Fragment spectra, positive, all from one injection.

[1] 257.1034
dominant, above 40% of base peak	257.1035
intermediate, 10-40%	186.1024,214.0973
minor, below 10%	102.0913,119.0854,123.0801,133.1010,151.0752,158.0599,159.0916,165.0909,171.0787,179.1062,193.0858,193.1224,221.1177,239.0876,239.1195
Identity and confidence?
Assigned ions: 214.0973 C12H12N3O+, 186.1024 C11H12N3+. Likely Lumiflavin, Cc1cc2nc3c(O)nc(=O)nc-3n(C)c2cc1C (C13H12N4O2, [M+H]+). Likely class: Pteridines and derivatives. Estimated probability 0.80. RT 4.6 min.
Candidates for C13H12N4O2 [M+H]+, with the chance of each: Lumiflavin, Cc1cc2nc3c(O)nc(=O)nc-3n(C)c2cc1C, p=0.80; not listed, p=0.20

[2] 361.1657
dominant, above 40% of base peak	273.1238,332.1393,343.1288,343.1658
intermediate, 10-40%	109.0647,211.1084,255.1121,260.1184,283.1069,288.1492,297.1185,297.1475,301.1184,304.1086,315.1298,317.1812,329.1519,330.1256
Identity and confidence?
Reads as metal adduct ion. Estimated probability 0.54. RT 4.5 min.

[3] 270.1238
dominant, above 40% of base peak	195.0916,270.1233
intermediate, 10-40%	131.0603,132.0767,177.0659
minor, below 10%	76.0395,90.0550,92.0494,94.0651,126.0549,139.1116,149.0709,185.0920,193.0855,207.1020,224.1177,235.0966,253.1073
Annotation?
Fragment formulas: 195.0916 C13H11N2+, 132.0767 C4H10N3O2+, 131.0603 C8H7N2+. Tentatively 2-(dianilinomethylideneamino)acetic acid, O=C(O)CN=C(Nc1ccccc1)Nc1ccccc1 (C15H15N3O2, [M+H]+). Estimated probability 0.66. RT 4.5 min.
Candidates for C15H15N3O2 [M+H]+, with the chance of each: 2-(dianilinomethylideneamino)acetic acid, O=C(O)CN=C(Nc1ccccc1)Nc1ccccc1, p=0.66; not listed, p=0.34

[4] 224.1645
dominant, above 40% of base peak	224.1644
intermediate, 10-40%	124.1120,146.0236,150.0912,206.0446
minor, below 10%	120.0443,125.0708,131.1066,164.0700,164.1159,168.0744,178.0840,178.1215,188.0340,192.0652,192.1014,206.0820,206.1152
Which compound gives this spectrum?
Fragments: 150.0912 C9H12NO+, 131.1066 C7H15O2+, 124.1120 C8H14N+, 120.0443 C7H6NO+. Likely formula C13H21NO2 ([M+H]+, ion C13H22NO2+). RT 4.6 min.

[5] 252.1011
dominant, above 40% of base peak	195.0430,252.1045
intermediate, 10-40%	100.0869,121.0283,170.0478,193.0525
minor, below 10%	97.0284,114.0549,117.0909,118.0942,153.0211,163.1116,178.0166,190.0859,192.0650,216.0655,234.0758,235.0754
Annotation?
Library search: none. Ranked ion formulas (unconfirmed): C8H18N3O4S+, score 0.82. The first would be C8H17N3O4S as [M+H]+. Under C8H18N3O4S+: fragment formulas: 195.0430 C5H11N2O4S+, 193.0525 C7H13O4S+, 121.0283 C7H5O2+, 100.0869 C4H10N3+. RT 4.6 min.

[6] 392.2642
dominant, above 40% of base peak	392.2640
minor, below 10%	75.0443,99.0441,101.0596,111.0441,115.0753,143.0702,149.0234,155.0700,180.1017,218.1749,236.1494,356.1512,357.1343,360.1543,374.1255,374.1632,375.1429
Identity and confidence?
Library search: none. No confident formula. Low-mass fragments fit 143.0702 C7H11O3+, 99.0441 C5H7O2+, 75.0443 C3H7O2+. RT 4.5 min.

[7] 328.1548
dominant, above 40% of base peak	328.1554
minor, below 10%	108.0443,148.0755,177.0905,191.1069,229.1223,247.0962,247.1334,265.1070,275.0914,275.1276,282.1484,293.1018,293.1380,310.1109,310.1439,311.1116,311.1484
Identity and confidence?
Likely formula C19H21NO4 ([M+H]+, ion C19H22NO4+). A better scan would help confirm this. Estimated probability 0.72. RT 4.5 min.

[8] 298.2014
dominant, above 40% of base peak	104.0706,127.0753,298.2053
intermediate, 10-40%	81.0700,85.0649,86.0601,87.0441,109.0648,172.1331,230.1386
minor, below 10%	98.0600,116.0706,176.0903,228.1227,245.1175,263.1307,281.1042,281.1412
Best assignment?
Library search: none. Ranked ion formulas (unconfirmed): C16H28NO4+, score 0.69. Under C16H28NO4+: peaks explained: 127.0753 C7H11O2+, 104.0706 C4H10NO2+. Mass differences fit C5H8 to 230.1386. RT 4.5 min.

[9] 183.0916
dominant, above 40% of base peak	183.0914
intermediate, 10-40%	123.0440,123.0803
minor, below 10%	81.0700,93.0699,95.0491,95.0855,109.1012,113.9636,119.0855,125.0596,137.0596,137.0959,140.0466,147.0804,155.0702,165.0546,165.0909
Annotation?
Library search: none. No confident formula. Low-mass fragments fit 119.0855 C9H11+, 95.0855 C7H11+, 93.0699 C7H9+. RT 4.5 min.

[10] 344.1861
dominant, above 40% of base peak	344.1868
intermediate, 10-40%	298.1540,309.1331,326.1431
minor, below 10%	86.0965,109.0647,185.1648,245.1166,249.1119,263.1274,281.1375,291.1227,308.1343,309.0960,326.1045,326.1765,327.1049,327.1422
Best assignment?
Best ion formula, uncertain: C20H26NO4+. Another ion of the same compound would help confirm this. RT 4.6 min.

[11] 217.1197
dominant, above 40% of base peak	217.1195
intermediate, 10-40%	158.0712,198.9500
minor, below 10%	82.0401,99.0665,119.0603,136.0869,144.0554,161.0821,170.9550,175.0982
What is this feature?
Fragments: 161.0821 C8H9N4+, 158.0712 C9H8N3+, 136.0869 C7H10N3+, 119.0603 C7H7N2+. Composition C10H13N6+; not identified further. Estimated probability 0.99. RT 4.5 min.

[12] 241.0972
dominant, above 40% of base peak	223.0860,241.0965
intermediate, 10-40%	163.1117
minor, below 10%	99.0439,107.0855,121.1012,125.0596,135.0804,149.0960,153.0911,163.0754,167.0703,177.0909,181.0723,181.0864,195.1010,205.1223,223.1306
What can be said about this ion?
Fragments: 223.0860 C14H11N2O+, 125.0596 C7H9O2+. Tentatively O=C(O)CCc1nccc2c1[nH]c1ccccc12 or a related isomer (C14H12N2O2, [M+H]+). Estimated probability 0.56. RT 4.5 min.
Candidates for C14H12N2O2 [M+H]+, with the chance of each: O=C(O)CCc1nccc2c1[nH]c1ccccc12, p=0.10; not listed, p=0.90

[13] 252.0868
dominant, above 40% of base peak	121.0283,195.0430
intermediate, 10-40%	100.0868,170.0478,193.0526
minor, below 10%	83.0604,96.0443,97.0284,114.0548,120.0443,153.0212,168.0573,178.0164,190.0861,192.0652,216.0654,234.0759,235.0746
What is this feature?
Main product ions: 234.0759 C12H12NO4+, 216.0654 C12H10NO3+, 190.0861 C11H12NO2+, 121.0283 C7H5O2+, 114.0548 C5H8NO2+, 97.0284 C5H5O2+. Best ion formula, uncertain: C12H14NO5+. RT 4.5 min.

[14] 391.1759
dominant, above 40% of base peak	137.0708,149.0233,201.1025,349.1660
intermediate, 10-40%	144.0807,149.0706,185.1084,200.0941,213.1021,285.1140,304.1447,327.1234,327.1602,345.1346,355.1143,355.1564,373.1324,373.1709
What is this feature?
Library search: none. Ranked ion formulas (unconfirmed): C22H23N4O3+, score 0.25. Mass differences fit C2H2O to 349.1660, C2H6O to 345.1346, CH2O2 + H2O to 327.1602. Low-mass fragments fit 144.0807 C10H10N+, 137.0708 C7H9N2O+. RT 4.6 min.

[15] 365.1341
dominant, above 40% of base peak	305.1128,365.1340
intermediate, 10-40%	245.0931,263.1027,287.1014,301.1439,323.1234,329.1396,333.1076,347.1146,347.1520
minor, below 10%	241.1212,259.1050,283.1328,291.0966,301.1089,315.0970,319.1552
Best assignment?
Main product ions: 323.1234 C15H19N2O6+, 305.1128 C15H17N2O5+. Likely formula C17H20N2O7 ([M+H]+, ion C17H21N2O7+). Estimated probability 0.73. RT 4.5 min.

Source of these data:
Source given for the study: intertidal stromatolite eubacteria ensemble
Instrument: Q Exactive
Study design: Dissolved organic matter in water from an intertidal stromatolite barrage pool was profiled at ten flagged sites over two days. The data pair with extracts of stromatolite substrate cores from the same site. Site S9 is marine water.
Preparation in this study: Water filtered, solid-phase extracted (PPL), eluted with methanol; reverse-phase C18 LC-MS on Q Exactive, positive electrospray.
Run details: method: C18 reverse phase, positive ESI, Q Exactive; setting: stromatolite barrage pool; site: S3; material: pool water (dissolved organic matter)
Data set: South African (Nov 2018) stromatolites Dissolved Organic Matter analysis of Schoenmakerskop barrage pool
